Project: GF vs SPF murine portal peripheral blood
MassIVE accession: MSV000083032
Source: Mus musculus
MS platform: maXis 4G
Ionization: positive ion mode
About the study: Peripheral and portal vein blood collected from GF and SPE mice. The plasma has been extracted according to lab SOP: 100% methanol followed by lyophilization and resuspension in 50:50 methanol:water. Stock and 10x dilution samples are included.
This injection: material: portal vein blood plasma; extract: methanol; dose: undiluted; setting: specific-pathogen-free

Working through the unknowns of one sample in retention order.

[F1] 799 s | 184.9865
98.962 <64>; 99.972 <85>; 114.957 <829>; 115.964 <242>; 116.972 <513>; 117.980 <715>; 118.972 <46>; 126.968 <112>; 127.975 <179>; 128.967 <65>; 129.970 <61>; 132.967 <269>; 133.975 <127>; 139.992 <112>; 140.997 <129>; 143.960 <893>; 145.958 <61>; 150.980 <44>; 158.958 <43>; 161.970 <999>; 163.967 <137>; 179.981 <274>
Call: Likely inorganic or metal-containing ion. Confidence 0.80.

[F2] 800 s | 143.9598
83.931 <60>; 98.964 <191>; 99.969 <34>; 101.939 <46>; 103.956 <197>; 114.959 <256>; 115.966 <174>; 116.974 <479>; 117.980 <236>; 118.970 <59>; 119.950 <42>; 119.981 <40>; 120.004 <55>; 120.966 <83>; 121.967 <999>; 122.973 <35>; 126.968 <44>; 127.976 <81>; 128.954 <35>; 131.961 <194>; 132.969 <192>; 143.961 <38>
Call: Likely inorganic or metal-containing ion. A better scan would help confirm this. Confidence 0.78.

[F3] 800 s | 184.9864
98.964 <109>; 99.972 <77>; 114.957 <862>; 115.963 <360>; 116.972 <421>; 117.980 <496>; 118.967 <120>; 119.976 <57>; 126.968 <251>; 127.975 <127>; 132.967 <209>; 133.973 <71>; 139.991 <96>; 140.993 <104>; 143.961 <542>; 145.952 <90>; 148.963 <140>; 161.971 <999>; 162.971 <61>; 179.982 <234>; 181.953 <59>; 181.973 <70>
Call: Likely inorganic or metal-containing ion. Confidence 0.80.

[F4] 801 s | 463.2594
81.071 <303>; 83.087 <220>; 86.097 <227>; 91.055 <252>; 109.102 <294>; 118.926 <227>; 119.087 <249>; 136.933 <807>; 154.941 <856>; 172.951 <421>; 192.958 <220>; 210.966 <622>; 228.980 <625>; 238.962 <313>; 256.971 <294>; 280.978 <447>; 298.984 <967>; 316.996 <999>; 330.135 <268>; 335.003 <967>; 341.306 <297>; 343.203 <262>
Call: By mass alone: 119.087 C9H11+, 109.102 C8H13+, 91.055 C7H7+, 86.097 C5H12N+, 81.071 C6H9+. Often a marker: 91.055 (benzyl or tropylium), 86.097 (leucine or isoleucine immonium); isomers are possible. No confident formula. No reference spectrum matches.

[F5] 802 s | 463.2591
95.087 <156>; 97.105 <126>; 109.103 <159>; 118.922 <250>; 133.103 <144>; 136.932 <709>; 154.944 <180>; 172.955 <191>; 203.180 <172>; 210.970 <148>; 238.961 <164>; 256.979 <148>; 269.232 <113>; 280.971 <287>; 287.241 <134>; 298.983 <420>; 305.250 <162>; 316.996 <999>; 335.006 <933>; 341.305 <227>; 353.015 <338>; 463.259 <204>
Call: By mass alone: 133.103 C10H13+, 109.103 C8H13+. No confident formula. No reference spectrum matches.

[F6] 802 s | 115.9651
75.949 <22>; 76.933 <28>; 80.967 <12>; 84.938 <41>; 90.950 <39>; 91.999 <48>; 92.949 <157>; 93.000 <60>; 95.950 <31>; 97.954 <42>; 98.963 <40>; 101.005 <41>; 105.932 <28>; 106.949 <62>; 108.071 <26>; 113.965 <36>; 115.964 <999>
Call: Likely inorganic or metal-containing ion. Confidence 0.65.

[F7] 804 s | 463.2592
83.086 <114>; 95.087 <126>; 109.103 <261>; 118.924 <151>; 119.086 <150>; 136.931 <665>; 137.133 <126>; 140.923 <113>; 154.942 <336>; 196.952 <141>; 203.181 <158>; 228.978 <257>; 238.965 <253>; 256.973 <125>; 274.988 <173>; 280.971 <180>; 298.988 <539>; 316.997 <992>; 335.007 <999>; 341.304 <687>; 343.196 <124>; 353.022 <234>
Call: By mass alone: 137.133 C10H17+, 119.086 C9H11+, 109.103 C8H13+, 95.087 C7H11+, 83.086 C6H11+. No confident formula. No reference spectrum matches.

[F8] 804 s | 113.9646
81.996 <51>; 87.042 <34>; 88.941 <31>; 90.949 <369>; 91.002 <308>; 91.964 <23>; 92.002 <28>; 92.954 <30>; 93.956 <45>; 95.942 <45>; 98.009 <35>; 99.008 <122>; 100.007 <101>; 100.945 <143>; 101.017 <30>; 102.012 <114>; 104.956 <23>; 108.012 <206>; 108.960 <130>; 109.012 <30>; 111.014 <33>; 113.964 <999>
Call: Probably not a sample metabolite as such: iron adduct ion, FeC2H4NO+. A better scan would help confirm this. Confidence 0.93.

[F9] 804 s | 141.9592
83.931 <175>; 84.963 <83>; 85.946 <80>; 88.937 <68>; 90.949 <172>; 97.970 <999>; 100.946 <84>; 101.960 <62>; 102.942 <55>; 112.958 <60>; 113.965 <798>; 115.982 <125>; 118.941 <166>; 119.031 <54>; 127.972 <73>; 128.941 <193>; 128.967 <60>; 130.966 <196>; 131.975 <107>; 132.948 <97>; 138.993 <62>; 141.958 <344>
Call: Likely inorganic or metal-containing ion. Confidence 0.80.

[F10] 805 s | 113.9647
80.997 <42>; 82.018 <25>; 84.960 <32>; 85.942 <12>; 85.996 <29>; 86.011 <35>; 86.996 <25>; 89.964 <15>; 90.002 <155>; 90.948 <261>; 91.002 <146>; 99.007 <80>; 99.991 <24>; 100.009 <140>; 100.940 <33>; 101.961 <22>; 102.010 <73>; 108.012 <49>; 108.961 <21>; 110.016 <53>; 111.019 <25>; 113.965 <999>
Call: Likely inorganic or metal-containing ion. A better scan would help confirm this. Confidence 0.72.

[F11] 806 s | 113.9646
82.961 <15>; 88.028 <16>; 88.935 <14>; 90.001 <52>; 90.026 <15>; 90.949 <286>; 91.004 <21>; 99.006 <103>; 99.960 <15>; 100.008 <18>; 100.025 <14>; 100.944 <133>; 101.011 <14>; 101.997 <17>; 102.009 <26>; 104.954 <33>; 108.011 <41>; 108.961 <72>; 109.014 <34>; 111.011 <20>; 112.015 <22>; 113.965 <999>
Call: Likely inorganic or metal-containing ion. Confidence 0.80.

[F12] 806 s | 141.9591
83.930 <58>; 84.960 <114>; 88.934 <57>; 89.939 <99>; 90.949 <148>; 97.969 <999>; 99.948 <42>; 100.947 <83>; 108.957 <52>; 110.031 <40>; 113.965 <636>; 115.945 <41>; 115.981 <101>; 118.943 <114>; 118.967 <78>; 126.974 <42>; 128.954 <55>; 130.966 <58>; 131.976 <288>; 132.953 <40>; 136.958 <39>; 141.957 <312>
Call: Likely inorganic or metal-containing ion. Confidence 0.80.

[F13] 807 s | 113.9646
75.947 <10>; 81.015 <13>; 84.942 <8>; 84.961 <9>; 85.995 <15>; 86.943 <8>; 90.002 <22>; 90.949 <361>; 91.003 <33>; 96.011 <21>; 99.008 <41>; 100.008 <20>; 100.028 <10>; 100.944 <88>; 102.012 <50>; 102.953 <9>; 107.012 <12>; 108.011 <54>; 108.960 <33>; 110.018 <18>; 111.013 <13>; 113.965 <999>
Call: Probably not a sample metabolite as such: iron adduct ion, FeC2H4NO+. A better scan would help confirm this. Confidence 0.94.

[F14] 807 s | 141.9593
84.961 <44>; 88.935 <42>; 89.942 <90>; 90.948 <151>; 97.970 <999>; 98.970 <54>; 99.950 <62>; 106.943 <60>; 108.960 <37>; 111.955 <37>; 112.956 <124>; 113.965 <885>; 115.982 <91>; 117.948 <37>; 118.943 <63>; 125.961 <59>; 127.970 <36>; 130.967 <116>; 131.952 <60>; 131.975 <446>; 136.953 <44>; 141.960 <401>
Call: Likely inorganic or metal-containing ion. Confidence 0.80.

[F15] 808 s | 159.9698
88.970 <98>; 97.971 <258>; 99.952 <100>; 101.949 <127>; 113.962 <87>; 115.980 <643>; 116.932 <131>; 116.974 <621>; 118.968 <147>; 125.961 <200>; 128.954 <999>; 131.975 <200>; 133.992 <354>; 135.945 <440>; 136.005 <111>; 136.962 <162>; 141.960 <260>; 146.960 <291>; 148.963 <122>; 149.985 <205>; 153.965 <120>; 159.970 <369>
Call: Best ion formula, uncertain: C4H2NO4S+. Some main peaks are unassigned, so the spectrum may be mixed.

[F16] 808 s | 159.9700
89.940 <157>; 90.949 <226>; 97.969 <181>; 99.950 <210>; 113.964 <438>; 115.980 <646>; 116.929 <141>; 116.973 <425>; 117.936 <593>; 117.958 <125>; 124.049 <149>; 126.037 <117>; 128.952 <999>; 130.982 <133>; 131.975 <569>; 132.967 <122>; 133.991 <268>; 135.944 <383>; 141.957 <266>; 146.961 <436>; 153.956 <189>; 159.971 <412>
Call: Likely inorganic or metal-containing ion. Confidence 0.80.

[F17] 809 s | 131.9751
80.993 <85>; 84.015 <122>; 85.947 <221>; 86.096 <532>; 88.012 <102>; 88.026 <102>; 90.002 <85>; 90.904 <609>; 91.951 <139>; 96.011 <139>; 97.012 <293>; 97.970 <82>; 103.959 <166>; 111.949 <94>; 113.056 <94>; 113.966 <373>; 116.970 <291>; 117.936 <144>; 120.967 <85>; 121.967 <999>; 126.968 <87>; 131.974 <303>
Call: Likely inorganic or metal-containing ion. Confidence 0.65.

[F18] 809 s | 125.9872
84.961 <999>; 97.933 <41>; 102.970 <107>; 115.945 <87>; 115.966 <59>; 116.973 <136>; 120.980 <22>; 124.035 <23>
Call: Likely inorganic or metal-containing ion. Confidence 0.80.

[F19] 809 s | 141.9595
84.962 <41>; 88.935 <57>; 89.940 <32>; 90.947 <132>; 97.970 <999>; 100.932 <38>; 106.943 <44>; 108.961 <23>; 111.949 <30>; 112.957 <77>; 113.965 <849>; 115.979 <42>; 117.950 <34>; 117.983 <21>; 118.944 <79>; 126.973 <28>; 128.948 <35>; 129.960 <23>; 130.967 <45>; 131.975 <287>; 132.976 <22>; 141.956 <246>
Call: Likely inorganic or metal-containing ion. Confidence 0.80.

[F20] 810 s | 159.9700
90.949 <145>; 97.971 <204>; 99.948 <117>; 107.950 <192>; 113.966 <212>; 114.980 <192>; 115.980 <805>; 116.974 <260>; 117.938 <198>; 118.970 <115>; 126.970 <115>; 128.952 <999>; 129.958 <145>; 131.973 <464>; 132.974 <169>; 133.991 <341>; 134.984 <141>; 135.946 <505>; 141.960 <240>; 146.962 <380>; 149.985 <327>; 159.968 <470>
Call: Likely inorganic or metal-containing ion. Confidence 0.80.

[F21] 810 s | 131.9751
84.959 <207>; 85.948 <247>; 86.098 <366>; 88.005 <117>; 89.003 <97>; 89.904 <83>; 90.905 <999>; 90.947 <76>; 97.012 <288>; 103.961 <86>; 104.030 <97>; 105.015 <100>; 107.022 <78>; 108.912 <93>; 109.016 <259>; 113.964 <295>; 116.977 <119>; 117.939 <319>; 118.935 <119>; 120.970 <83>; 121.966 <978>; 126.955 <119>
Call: Likely inorganic or metal-containing ion. Confidence 0.65.

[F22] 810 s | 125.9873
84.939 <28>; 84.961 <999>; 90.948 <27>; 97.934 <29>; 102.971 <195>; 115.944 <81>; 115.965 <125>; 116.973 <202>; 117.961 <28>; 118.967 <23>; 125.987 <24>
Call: Likely inorganic or metal-containing ion. Confidence 0.80.
